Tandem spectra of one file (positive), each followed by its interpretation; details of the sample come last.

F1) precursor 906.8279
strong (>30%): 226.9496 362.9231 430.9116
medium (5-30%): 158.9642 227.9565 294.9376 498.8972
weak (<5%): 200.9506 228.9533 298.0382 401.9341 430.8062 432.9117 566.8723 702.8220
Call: Likely salt cluster ion: C13H13O26Na14+. Observed at 699 s.

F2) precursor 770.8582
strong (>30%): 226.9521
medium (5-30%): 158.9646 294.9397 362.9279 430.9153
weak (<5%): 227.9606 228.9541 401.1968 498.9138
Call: Likely salt cluster ion: C11H7O18F6Na10+. Observed at 679 s.

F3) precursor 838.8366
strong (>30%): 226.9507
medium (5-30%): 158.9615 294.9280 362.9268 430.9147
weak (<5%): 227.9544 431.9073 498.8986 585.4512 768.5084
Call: Likely salt cluster ion: C12H8O20F6Na11+. Observed at 720 s.

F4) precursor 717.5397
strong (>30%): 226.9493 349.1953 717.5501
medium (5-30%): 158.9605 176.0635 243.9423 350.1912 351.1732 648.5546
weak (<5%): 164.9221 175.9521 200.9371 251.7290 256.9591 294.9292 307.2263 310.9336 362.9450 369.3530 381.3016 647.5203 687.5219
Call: Best ion formula, uncertain: C45H74NaO5+. A better scan would help confirm this. Observed at 720 s.

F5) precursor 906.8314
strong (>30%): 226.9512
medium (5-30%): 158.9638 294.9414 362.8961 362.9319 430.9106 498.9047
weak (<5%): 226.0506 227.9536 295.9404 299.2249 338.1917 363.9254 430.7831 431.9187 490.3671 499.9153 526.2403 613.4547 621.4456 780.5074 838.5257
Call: Likely salt cluster ion: C13H13O26Na14+. A better scan would help confirm this. Observed at 664 s.

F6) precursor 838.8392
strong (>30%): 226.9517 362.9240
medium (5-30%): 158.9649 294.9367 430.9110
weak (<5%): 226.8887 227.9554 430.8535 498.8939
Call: Likely salt cluster ion: C12H8O20F6Na11+. Observed at 690 s.

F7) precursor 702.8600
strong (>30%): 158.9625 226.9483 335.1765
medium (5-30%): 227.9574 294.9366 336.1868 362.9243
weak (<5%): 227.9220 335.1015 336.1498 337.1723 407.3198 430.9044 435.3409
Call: Likely salt cluster ion: C7H14O21P2Na9+. A better scan would help confirm this. Observed at 659 s.

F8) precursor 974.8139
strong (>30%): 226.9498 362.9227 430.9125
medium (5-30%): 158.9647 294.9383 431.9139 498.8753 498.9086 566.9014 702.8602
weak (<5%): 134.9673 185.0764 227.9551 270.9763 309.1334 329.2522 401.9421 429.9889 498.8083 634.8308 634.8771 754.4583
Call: Best ion formula, uncertain: C63H108NO6+. A better scan would help confirm this. Some main peaks are unassigned, so the spectrum may be mixed. Observed at 694 s.

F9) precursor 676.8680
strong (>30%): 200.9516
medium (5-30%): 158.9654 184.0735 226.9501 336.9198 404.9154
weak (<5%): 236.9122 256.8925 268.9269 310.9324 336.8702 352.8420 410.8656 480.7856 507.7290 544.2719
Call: Likely inorganic or metal-containing ion. Observed at 740 s.

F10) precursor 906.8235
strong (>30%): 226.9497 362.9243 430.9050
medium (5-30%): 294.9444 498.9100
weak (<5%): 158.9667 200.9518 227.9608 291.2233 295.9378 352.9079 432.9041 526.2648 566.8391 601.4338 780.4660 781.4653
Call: Likely salt cluster ion: C13H13O26Na14+. A better scan would help confirm this. Observed at 659 s.

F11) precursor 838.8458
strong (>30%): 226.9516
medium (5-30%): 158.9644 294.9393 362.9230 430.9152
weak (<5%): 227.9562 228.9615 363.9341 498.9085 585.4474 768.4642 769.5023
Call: Likely salt cluster ion: C12H8O20F6Na11+. Observed at 722 s.

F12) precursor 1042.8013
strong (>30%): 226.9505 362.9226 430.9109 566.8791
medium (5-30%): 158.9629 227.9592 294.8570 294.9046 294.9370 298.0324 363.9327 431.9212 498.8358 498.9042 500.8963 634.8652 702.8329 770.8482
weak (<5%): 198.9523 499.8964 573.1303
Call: Likely salt cluster ion: C15H13O28F3Na15+. Observed at 702 s.

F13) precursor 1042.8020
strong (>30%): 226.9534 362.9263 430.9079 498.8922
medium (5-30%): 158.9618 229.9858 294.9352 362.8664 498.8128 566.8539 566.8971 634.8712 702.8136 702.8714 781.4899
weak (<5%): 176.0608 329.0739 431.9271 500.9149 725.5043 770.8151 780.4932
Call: Likely salt cluster ion: C15H13O28F3Na15+. Observed at 670 s.

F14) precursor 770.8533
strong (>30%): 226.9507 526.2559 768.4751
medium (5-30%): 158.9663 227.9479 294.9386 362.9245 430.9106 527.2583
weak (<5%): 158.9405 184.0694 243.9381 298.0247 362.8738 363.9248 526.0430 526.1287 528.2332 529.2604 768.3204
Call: Likely salt cluster ion: C11H7O18F6Na10+. A better scan would help confirm this. Observed at 728 s.

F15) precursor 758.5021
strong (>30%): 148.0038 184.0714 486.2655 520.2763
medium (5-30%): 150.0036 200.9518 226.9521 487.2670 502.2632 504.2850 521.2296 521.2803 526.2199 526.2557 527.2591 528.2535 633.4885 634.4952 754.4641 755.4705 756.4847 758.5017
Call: Unknown. Observed at 730 s.

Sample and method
Source given for the study: animalia
MS platform: maXis
Preparation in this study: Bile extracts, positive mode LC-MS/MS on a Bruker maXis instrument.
Method: positive mode LC-MS/MS, maXis
Material: bile
Project: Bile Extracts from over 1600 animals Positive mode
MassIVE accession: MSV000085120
